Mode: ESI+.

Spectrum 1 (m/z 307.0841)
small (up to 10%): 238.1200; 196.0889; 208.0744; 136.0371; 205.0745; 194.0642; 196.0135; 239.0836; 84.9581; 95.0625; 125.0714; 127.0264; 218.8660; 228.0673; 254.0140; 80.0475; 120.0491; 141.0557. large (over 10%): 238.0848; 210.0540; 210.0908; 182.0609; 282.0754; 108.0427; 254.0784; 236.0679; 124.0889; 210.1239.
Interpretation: Small ions: 125.0714 C6H9N2O+. Formula: undetermined. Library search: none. RT = 3.5 min

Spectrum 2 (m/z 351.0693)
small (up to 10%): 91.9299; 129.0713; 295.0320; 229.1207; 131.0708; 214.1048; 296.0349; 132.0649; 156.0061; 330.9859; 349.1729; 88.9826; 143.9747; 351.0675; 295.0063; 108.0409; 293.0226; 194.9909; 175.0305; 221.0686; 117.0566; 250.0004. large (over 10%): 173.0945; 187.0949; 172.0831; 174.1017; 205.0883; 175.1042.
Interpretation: Small ions: 132.0649 C5H10NO3+, 131.0708 C6H11O3+. Formula: undetermined. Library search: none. RT = 3.6 min

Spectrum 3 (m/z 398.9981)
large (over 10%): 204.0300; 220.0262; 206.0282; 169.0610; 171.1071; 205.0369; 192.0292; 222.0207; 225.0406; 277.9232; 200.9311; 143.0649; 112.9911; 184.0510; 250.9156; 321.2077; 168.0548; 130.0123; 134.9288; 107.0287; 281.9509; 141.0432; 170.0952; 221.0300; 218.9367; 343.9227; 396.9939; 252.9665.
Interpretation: Small ions: 169.0610 C7H9N2O3+, 168.0548 C10H6N3+. Formula: undetermined. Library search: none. RT = 4.9 min

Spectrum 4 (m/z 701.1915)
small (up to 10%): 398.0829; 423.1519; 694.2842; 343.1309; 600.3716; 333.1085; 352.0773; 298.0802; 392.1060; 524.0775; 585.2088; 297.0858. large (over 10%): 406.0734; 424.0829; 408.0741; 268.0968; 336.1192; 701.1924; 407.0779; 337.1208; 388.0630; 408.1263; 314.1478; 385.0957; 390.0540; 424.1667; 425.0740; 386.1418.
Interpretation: Candidate ion formulas, none certain: C24H38N4O18P+ 0.19. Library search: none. RT = 6.1 min

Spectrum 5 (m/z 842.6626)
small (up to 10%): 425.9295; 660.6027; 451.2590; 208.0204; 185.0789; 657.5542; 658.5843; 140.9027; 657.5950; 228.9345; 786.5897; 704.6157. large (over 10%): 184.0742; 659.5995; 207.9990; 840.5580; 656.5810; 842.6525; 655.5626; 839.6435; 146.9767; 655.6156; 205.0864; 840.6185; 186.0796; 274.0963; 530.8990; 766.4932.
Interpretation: C48H93NO8P+; most likely C48H92NO8P as [M+H]+. No structure assigned. Class: Glycerophospholipids. RT = 8.7 min.
Peak assignments: m/z 655.6156 C41H84O3P+; m/z 451.2590 C25H40O5P+; m/z 274.0963 C12H19O5P+•; m/z 205.0864 C12H13O3+; m/z 184.0742 C5H15NO4P+

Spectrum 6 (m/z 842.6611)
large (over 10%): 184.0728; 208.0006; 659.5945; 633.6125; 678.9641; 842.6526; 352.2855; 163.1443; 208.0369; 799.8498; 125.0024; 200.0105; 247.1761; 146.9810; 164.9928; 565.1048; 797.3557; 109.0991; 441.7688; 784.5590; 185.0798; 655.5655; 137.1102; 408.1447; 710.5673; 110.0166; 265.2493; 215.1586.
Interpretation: C48H93NO8P+; most likely C48H92NO8P as [M+H]+. No structure assigned. Class: Glycerophospholipids. RT = 9.1 min.
Peak assignments: m/z 710.5673 C38H81NO8P+; m/z 659.5945 C43H79O4+; m/z 352.2855 C21H38NO3+; m/z 208.0369 C6H11NO5P+; m/z 208.0006 C5H7NO6P+; m/z 200.0105 C7H7NO4P+; m/z 184.0728 C5H15NO4P+

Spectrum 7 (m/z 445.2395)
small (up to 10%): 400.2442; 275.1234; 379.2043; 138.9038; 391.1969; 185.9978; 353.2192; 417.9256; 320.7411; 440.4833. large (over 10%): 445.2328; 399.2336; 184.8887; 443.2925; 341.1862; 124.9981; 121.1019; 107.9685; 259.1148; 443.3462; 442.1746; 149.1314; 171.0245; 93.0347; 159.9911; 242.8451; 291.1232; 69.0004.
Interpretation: Neutral losses: CH2O2 to 399.2336. Small ions: 121.1019 C9H13+. Formula: undetermined. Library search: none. RT = 10.5 min

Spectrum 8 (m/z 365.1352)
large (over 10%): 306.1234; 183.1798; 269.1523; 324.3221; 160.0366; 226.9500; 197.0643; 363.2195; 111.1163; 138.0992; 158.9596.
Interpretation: Best ion formula, uncertain: C20H22NaO5+. Much of the strong signal is not assigned to this ion. RT = 12.7 min

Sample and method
Acquired on: maXis
Study design: Untargeted metabolomics of duodenum tissue from germ-free and specific-pathogen-free mice to see how the gut microbiota shapes the small-intestine metabolome, including bile acids. Several animals per group, with QC mixes and blanks.
Method: C18 reverse phase, ESI positive, maXis impact HD
Run type: pooled QC
Dataset: GF vs. SPF Mouse Duodenum
MassIVE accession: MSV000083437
